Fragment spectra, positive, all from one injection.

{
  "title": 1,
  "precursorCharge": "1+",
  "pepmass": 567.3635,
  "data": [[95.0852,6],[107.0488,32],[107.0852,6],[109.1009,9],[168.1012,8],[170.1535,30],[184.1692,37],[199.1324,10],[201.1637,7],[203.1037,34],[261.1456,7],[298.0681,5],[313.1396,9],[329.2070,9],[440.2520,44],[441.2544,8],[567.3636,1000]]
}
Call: Low-mass fragments fit 170.1535 C10H20NO+, 109.1009 C8H13+, 107.0852 C8H11+, 107.0488 C7H7O+, 95.0852 C7H11+. Eluted at 471 s.

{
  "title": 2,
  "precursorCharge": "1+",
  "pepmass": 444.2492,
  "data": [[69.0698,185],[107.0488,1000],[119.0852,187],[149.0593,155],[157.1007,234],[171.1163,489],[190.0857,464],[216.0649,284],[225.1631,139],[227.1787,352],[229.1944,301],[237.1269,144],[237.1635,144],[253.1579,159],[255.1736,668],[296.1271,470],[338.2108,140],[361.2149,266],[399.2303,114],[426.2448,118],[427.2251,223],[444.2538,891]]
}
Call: Formula candidates: C22H39NO6P+ (86% of fragment height); C24H34N3O5+ (92% of fragment height). Under C22H39NO6P+: fragment formulas: 171.1163 C13H15+, 107.0488 C7H7O+. Eluted at 471 s.

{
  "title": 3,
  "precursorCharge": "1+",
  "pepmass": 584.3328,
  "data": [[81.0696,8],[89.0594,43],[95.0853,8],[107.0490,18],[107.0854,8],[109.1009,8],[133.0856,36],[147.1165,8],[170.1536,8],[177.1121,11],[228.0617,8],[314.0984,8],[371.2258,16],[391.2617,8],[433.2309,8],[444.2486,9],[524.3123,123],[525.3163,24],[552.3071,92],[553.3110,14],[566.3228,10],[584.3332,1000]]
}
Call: Mass differences fit CH4O to 552.3071, C2H4O2 to 524.3123. Low-mass fragments fit 109.1009 C8H13+, 107.0490 C7H7O+, 95.0853 C7H11+, 89.0594 C4H9O2+, 81.0696 C6H9+. Commonly read as 89.0594 (polyethylene glycol unit), though other structures fit. Formula candidates: C32H46N3O7+ (95% of fragment height). Eluted at 475 s.

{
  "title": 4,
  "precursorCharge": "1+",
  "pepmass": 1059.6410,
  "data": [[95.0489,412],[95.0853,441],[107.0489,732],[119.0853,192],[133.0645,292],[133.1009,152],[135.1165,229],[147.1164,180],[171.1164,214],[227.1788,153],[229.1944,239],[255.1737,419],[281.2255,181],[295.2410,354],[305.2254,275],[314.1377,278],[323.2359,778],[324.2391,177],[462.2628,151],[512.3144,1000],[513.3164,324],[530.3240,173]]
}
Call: Ion formula probably C68H87N2O8+. Another ion of the same compound would help confirm this. Eluted at 469 s.

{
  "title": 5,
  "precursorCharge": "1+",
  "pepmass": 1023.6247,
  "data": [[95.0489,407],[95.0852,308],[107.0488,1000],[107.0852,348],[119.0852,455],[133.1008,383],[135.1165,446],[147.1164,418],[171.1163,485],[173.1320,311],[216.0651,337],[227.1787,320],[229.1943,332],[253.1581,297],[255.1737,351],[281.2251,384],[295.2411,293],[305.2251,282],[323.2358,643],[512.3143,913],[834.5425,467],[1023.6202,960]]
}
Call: Possibly a dimer of the ion at 512.3143. Low-mass fragments fit 171.1163 C13H15+, 135.1165 C10H15+, 119.0852 C9H11+, 107.0488 C7H7O+, 95.0489 C6H7O+. Eluted at 470 s.

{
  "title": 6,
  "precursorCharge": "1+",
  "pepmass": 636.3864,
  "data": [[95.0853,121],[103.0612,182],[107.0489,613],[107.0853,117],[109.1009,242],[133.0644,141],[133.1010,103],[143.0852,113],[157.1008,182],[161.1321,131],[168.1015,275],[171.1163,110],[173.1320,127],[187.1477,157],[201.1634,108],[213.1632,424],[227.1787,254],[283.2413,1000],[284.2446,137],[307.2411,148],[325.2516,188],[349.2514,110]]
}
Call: Low-mass fragments fit 173.1320 C13H17+, 161.1321 C12H17+, 157.1008 C12H13+, 109.1009 C8H13+, 107.0489 C7H7O+. Formula candidates: C38H54NO7+ (91% of fragment height). Eluted at 467 s.

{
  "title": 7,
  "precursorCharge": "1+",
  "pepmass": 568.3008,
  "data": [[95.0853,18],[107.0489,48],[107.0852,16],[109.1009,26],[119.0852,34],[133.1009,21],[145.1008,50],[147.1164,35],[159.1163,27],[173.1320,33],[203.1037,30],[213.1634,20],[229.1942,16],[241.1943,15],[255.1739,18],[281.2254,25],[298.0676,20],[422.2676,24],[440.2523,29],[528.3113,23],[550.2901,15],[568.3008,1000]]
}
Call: Mass differences fit H2O to 550.2901. Ion C34H43NNaO5+, likely [M+Na]+ of C34H43NO5; structure open. Another ion of the same compound would help confirm this. Eluted at 469 s.

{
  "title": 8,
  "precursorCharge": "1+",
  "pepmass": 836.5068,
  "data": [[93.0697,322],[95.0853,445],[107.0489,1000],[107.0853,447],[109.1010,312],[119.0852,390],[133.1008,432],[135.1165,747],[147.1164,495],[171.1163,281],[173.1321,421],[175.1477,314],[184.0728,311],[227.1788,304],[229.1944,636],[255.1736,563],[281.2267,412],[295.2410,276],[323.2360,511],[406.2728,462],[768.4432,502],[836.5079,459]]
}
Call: Mass differences fit C5H8 to 768.4432. Low-mass fragments fit 173.1321 C13H17+, 135.1165 C10H15+, 107.0853 C8H11+, 107.0489 C7H7O+, 95.0853 C7H11+. Eluted at 474 s.

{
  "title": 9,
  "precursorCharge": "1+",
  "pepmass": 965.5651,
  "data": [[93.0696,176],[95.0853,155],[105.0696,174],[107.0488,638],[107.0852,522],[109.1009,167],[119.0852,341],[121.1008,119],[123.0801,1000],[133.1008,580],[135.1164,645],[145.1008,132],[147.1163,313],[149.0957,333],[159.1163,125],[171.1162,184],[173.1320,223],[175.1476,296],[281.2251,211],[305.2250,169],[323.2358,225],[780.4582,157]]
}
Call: Low-mass fragments fit 135.1164 C10H15+, 123.0801 C8H11O+, 119.0852 C9H11+, 107.0852 C8H11+, 107.0488 C7H7O+. Eluted at 487 s.

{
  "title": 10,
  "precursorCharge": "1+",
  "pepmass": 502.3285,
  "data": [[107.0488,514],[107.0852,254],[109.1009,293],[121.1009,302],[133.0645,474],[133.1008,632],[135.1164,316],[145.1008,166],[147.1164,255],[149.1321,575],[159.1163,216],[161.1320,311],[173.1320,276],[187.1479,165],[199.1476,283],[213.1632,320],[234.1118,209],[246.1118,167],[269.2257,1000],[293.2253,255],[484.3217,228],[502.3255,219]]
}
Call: Formula candidates: C26H49NO6P+ (96% of fragment height); C33H44NO3+ (96% of fragment height). Top candidate: [M+H]+ of C26H48NO6P. Under C26H49NO6P+: fragment formulas: 269.2257 C20H29+, 149.1321 C11H17+, 133.0645 C9H9O+, 107.0488 C7H7O+. Eluted at 488 s.

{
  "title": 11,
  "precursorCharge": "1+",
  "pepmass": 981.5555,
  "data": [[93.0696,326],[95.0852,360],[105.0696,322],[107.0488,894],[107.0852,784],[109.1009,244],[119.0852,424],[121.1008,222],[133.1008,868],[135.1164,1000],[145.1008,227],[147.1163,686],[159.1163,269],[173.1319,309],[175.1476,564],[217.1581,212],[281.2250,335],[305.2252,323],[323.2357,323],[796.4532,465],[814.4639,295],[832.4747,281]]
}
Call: Low-mass fragments fit 135.1164 C10H15+, 119.0852 C9H11+, 107.0852 C8H11+, 107.0488 C7H7O+, 95.0852 C7H11+. Eluted at 485 s.

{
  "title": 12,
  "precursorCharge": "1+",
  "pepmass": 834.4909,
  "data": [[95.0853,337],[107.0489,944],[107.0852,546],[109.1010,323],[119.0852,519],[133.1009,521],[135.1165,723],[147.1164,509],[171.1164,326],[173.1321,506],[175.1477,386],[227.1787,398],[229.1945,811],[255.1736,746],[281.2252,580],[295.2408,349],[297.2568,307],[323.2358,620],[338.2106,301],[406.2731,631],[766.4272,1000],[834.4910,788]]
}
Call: Mass differences fit C5H8 to 766.4272. Low-mass fragments fit 173.1321 C13H17+, 135.1165 C10H15+, 119.0852 C9H11+, 107.0852 C8H11+, 107.0489 C7H7O+. Eluted at 481 s.

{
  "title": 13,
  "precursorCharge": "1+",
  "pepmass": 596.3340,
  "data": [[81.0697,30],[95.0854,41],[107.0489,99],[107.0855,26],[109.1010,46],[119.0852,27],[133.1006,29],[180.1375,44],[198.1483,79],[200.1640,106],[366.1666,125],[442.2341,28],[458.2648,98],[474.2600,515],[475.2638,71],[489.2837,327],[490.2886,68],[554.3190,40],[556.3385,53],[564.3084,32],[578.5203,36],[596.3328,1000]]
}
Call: Low-mass fragments fit 119.0852 C9H11+, 109.1010 C8H13+, 107.0489 C7H7O+, 95.0854 C7H11+, 81.0697 C6H9+. Formula candidates: C30H50N3O7S+ (90% of fragment height). Eluted at 481 s.

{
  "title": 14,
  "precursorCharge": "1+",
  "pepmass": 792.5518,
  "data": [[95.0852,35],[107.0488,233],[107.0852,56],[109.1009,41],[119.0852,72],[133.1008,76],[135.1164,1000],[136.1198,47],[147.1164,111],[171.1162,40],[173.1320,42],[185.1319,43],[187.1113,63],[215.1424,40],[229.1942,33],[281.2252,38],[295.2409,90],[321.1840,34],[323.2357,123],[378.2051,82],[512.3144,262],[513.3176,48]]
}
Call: Ion formula probably C43H80NNaO8P+. Eluted at 485 s.

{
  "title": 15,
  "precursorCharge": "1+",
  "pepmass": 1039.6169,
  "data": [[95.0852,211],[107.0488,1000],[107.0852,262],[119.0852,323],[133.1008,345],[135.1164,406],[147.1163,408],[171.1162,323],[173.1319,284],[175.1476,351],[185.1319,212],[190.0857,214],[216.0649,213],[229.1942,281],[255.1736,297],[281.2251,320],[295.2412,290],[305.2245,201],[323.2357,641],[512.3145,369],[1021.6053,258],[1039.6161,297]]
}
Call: Mass differences fit H2O to 1021.6053. Low-mass fragments fit 173.1319 C13H17+, 171.1162 C13H15+, 135.1164 C10H15+, 119.0852 C9H11+, 107.0488 C7H7O+. Eluted at 470 s.

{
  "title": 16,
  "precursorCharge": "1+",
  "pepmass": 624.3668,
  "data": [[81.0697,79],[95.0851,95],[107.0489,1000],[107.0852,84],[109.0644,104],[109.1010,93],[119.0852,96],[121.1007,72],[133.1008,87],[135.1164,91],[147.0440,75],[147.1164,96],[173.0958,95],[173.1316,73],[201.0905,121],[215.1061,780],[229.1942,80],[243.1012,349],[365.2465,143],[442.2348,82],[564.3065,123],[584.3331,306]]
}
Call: Formula candidates: C40H50NO5+ (89% of fragment height). Under C40H50NO5+: fragment formulas: 243.1012 C15H15O3+, 215.1061 C14H15O2+, 107.0489 C7H7O+. Eluted at 475 s.

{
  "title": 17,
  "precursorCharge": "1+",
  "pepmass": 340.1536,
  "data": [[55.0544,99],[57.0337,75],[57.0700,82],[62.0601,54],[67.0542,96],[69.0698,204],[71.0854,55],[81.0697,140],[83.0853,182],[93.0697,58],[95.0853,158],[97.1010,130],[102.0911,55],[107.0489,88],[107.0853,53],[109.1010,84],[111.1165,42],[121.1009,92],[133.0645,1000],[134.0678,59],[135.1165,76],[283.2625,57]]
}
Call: Ion formula probably C20H22NO4+. This spectrum alone may not be enough to confirm it. Eluted at 479 s.

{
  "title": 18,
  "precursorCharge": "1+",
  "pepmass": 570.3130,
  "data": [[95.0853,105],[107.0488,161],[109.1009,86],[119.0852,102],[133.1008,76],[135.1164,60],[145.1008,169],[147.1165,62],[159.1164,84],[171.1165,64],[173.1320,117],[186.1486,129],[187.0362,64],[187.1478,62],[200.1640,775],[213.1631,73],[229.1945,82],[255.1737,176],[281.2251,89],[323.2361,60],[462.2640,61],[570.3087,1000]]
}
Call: Low-mass fragments fit 173.1320 C13H17+, 145.1008 C11H13+, 119.0852 C9H11+, 107.0488 C7H7O+, 95.0853 C7H11+. Eluted at 467 s.

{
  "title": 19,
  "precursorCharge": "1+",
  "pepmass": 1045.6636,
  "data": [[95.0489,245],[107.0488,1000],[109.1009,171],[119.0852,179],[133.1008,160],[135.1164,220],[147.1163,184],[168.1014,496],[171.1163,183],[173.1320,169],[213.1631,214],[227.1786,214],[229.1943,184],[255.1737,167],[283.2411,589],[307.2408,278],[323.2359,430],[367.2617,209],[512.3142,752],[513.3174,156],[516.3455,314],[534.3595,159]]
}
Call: Low-mass fragments fit 171.1163 C13H15+, 135.1164 C10H15+, 119.0852 C9H11+, 107.0488 C7H7O+, 95.0489 C6H7O+. Eluted at 469 s.

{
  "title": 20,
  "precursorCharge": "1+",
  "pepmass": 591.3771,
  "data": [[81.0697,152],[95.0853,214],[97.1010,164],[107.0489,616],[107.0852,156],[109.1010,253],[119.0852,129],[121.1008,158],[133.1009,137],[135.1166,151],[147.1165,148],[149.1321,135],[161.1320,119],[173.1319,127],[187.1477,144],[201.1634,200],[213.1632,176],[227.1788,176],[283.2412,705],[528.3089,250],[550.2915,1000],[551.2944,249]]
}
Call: Low-mass fragments fit 109.1010 C8H13+, 107.0852 C8H11+, 107.0489 C7H7O+, 97.1010 C7H13+, 95.0853 C7H11+. Eluted at 484 s.

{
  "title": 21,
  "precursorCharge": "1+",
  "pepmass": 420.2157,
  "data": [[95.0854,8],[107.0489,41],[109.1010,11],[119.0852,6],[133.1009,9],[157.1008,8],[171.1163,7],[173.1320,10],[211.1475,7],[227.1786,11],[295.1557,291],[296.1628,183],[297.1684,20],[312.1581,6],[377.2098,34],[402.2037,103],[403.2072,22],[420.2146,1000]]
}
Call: Mass differences fit HNCO to 377.2098. Fragments: 377.2098 C25H29O3+, 296.1628 C19H22NO2+, 107.0489 C7H7O+. Ion formula probably C26H30NO4+. Eluted at 476 s.

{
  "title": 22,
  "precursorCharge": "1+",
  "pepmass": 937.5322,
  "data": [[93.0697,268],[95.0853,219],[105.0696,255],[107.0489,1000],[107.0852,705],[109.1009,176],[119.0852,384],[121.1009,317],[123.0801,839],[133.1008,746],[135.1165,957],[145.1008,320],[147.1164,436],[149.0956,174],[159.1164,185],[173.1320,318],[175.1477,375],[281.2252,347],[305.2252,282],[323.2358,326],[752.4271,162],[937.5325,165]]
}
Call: Low-mass fragments fit 135.1165 C10H15+, 123.0801 C8H11O+, 119.0852 C9H11+, 107.0852 C8H11+, 107.0489 C7H7O+. Eluted at 475 s.

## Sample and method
Source: Alternaria
Mass spectrometer: Q Exactive
Preparation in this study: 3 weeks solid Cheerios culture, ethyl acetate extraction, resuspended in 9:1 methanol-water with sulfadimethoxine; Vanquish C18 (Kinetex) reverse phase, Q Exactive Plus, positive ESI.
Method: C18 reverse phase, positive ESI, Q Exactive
Time: 3 weeks
Material: fungal culture extract
Extract: ethyl acetate
Project: Chemical and Genetic Fungal Diversity
